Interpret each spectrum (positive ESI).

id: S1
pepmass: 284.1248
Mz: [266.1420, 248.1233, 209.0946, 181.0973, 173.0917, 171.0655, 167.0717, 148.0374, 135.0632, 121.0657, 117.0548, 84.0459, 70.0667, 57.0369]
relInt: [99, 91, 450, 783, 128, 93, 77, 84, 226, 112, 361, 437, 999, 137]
Mass differences fit C2H5NO2 to 209.0946. Small ions: 121.0657 C8H9O+, 117.0548 C5H9O3+. RT = 1.7 min

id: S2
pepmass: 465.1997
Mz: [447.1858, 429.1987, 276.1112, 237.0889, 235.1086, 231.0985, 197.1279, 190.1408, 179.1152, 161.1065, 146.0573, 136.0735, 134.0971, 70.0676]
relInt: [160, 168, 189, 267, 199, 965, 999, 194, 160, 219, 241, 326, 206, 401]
Small ions: 134.0971 C9H12N+. RT = 1.9 min

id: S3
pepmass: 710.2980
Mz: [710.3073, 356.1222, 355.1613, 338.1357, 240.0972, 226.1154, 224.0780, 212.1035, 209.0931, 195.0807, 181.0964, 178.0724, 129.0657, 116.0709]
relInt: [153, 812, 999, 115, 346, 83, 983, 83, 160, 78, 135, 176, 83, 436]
Small ions: 129.0657 C5H9N2O2+, 116.0709 C5H10NO2+. RT = 1.8 min

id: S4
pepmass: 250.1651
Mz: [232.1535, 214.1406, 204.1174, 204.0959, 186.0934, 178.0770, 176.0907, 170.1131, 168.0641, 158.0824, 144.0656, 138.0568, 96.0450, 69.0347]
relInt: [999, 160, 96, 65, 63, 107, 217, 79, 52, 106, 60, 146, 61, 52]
Main product ions: 232.1535 C11H22NO4+, 96.0450 C5H6NO+. C11H24NO5+; most likely C11H23NO5 as [M+H]+. No structure assigned. RT = 1.9 min.
Candidates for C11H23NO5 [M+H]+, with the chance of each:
  18% 1-butyl-2,6-bis(hydroxymethyl)piperidine-3,4,5-triol, CCCCN1C(CO)C(O)C(O)C(O)C1CO
  4% 3,4,5,6-tetrahydroxy-2-(pentylamino)hexanal, CCCCCNC(C=O)C(O)C(O)C(O)CO
  78% other

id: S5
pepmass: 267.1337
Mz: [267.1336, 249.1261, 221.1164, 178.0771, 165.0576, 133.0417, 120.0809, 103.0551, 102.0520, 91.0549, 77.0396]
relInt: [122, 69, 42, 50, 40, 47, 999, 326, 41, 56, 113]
Fragment formulas: 120.0809 C8H10N+, 103.0551 C8H7+, 77.0396 C6H5+. C13H19N2O4+; most likely C13H18N2O4 as [M+H]+. No structure assigned. RT = 1.8 min

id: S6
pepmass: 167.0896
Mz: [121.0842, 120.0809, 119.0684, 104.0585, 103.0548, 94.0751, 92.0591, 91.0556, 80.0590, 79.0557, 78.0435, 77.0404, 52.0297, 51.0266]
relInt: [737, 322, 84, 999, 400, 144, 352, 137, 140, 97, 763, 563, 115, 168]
Composition C9H12NO2+; not identified further. What was isolated is the M+1 isotope of that ion. RT = 2.0 min

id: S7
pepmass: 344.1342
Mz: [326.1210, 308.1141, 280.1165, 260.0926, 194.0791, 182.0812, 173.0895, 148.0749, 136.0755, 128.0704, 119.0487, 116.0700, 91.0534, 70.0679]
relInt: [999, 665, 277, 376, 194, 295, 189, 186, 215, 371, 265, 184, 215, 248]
Mass differences fit 2 H2O to 308.1141, C6H10O5 to 182.0812. Small ions: 116.0700 C5H10NO2+. RT = 1.8 min

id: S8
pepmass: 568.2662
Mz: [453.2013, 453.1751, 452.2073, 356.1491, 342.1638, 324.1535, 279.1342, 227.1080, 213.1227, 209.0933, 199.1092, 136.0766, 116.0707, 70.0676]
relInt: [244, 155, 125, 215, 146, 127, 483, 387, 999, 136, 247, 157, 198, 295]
Small ions: 136.0766 C8H10NO+, 116.0707 C5H10NO2+. Often a marker: 136.0766 (tyrosine immonium); isomers are possible. RT = 1.9 min

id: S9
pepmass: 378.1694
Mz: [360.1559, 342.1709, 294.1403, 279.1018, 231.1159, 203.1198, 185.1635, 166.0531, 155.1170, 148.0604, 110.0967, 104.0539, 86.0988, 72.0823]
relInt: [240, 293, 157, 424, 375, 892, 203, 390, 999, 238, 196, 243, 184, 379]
Peaks explained: 279.1018 C10H19N2O5S+, 231.1159 C10H19N2O2S+, 203.1198 C12H15N2O+, 166.0531 C5H12NO3S+, 148.0604 C5H10NO4+, 104.0539 C4H10NS+. C15H28N3O6S+; most likely C15H27N3O6S as [M+H]+. No structure assigned. RT = 1.8 min.
Candidates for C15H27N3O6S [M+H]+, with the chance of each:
  10% Val-Met-Glu, CSCCC(NC(=O)C(N)C(C)C)C(=O)NC(CCC(=O)O)C(=O)O
  3% Met-Val-Glu, CSCCC(N)C(=O)NC(C(=O)NC(CCC(=O)O)C(=O)O)C(C)C
  87% other

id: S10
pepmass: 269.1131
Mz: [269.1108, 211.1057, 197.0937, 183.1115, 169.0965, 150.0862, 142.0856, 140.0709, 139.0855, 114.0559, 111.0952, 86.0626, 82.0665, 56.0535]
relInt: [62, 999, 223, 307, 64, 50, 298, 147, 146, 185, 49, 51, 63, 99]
Mass differences fit C5H7NO3 to 140.0709. Small ions: 114.0559 C5H8NO2+, 82.0665 C5H8N+. RT = 1.9 min

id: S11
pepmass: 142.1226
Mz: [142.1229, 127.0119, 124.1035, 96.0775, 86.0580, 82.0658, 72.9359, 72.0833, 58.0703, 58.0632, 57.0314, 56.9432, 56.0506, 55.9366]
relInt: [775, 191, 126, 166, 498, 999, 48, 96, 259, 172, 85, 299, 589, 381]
Fragment formulas: 82.0658 C5H8N+, 56.0506 C3H6N+. C8H16NO+; most likely C8H15NO as [M+H]+. No structure assigned. RT = 1.9 min

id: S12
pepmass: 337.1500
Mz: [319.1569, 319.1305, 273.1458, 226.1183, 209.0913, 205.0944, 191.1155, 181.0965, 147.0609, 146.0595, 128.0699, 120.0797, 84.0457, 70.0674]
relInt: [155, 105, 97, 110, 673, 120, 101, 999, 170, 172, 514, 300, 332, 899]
Fragments: 209.0913 C10H13N2O3+, 181.0965 C9H13N2O2+, 84.0457 C4H6NO+. C15H21N4O5+; most likely C15H20N4O5 as [M+H]+. No structure assigned. RT = 1.8 min

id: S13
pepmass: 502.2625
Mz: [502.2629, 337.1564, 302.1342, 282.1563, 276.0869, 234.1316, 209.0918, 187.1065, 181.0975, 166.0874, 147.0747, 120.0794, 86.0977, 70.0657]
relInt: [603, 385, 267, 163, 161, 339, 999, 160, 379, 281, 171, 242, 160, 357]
Small ions: 86.0977 C5H12N+, 70.0657 C4H8N+. Often a marker: 86.0977 (leucine or isoleucine immonium), 70.0657 (proline immonium); isomers are possible. RT = 1.9 min

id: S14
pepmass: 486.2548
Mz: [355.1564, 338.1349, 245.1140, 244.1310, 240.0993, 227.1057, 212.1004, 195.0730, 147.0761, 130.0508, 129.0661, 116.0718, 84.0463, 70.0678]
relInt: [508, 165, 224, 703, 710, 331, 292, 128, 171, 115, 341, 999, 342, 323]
C21H36N5O8+; most likely C21H35N5O8 as [M+H]+. No structure assigned. A better scan would help confirm this. RT = 1.8 min

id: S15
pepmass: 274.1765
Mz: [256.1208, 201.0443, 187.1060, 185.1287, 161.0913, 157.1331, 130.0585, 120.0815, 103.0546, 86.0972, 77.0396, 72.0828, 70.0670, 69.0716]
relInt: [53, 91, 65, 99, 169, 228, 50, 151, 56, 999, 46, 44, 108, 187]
C12H24N3O4+; most likely C12H23N3O4 as [M+H]+. No structure assigned. A better scan would help confirm this. RT = 1.9 min.
Candidates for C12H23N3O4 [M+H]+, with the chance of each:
  9% Ile-Ala-Ala, CCC(C)C(N)C(=O)NC(C)C(=O)NC(C)C(=O)O
  5% Leu-Ala-Ala, CC(C)CC(N)C(=O)NC(C)C(=O)NC(C)C(=O)O
  4% Ala-Ile-Ala, CCC(C)C(NC(=O)C(C)N)C(=O)NC(C)C(=O)O
  82% other

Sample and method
Source given for the study: vinegar
Instrument: Agilent 5977B,  TripleTOF5600
Material: commercial vinegar
Data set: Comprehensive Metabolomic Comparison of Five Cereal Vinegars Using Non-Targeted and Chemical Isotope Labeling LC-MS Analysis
Keywords: GC-MS, LC-MS
MassIVE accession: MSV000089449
